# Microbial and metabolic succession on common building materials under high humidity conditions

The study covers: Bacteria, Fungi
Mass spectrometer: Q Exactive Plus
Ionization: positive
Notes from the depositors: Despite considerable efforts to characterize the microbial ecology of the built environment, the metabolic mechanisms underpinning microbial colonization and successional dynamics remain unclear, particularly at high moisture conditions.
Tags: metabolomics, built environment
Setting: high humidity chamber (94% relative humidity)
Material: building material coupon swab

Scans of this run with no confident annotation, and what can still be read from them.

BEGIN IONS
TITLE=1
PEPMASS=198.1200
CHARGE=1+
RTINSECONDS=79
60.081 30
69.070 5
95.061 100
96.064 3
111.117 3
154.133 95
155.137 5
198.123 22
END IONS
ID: Small ions: 60.081 C3H10N+. No confident formula. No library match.

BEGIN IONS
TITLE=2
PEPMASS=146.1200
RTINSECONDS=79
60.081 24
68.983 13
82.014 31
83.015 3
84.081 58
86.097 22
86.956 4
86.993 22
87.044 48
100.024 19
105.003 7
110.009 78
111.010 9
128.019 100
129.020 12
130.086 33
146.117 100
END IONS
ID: The ion is C7H16NO2+.

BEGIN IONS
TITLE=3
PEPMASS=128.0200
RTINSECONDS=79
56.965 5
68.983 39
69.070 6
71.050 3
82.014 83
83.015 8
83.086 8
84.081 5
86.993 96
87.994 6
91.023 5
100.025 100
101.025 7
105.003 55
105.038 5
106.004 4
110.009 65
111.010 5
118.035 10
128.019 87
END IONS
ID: Likely magnesium adduct ion: MgC3H6NO3+.

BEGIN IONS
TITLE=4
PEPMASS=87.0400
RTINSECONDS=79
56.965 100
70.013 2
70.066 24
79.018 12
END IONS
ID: No confident formula. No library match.

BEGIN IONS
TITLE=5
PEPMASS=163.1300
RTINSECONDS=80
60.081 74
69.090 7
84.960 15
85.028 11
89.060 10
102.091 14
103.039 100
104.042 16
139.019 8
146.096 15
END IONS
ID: Small ions: 102.091 C5H12NO+, 89.060 C4H9O2+. No confident formula. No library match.

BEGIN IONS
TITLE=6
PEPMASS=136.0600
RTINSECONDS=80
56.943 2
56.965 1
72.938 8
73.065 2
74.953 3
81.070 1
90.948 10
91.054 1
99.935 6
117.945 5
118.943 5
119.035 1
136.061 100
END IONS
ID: Best ion formula, uncertain: C4H10NO4+.

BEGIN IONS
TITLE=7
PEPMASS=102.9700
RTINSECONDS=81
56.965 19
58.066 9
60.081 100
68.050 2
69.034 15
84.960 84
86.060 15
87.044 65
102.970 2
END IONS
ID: Precursor loses H2O to 84.960, CH2O2 to 56.965. No confident formula. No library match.

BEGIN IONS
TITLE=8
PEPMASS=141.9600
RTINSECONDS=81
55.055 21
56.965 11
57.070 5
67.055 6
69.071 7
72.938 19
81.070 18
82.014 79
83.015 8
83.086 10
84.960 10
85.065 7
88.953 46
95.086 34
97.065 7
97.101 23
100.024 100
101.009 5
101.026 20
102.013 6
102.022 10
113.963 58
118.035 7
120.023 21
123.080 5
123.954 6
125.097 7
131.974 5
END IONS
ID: No confident formula. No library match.

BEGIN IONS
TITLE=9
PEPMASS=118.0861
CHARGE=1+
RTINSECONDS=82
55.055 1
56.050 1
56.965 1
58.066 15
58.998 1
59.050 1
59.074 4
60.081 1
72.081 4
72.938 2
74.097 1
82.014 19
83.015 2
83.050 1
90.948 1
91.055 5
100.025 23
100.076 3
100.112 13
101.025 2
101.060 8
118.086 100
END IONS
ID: The ion is C5H12NO2+.

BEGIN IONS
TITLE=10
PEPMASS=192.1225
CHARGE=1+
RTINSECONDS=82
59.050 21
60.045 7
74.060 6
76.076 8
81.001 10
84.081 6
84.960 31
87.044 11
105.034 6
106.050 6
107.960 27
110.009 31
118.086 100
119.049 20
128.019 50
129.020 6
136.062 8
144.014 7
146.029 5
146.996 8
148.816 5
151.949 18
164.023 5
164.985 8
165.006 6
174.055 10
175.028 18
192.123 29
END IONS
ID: Ion C8H18NO4+, likely [M+H]+ of C8H17NO4; structure open. Some main peaks are unassigned, so the spectrum may be mixed.

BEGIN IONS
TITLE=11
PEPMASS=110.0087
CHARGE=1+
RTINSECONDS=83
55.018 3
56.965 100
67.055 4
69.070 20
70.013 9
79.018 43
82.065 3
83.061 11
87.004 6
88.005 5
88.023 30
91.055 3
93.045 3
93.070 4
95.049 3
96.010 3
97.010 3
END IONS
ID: No confident formula. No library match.

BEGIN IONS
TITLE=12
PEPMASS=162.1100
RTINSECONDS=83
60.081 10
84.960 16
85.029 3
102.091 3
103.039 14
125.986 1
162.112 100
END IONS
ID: No confident formula. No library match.

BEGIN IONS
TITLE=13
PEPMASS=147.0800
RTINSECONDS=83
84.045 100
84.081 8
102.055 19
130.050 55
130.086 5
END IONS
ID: Small ions: 84.081 C5H10N+. No confident formula. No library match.

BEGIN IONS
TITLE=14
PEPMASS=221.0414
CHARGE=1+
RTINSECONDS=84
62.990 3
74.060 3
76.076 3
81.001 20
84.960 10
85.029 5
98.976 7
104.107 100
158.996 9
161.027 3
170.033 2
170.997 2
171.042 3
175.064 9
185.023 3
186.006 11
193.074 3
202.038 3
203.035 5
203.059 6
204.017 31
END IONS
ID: The ion is C6H14KO6+. This ion alone may not settle the call. Some main peaks are unassigned, so the spectrum may be mixed.

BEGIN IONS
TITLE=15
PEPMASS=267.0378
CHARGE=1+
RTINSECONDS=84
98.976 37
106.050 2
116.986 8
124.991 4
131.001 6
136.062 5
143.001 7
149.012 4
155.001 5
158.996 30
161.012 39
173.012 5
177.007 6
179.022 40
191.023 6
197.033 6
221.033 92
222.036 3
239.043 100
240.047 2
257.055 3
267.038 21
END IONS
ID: Reads as metal adduct ion.

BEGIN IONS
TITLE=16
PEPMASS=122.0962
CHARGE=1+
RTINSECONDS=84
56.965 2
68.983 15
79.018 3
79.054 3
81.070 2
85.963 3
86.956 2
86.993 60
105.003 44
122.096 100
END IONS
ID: Best ion formula, uncertain: C8H12N+. This scan alone may not settle the call. Some main peaks are unassigned, so the spectrum may be mixed.

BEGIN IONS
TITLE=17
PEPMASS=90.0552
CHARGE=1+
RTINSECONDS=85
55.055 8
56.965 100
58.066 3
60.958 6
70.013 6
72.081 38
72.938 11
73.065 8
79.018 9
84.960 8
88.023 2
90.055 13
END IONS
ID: Best ion formula, uncertain: C3H8NO2+. Some main peaks are unassigned, so the spectrum may be mixed.

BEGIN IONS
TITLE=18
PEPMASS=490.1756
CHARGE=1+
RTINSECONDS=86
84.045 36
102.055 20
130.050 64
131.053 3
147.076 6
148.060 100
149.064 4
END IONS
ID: Likely magnesium adduct ion: MgC17H30N4O11+.

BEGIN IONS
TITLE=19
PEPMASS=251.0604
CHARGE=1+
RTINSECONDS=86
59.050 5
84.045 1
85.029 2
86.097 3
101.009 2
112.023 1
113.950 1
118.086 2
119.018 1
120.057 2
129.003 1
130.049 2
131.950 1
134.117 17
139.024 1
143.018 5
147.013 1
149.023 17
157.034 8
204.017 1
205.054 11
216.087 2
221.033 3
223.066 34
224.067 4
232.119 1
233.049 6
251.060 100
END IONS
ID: Reads as metal adduct ion.
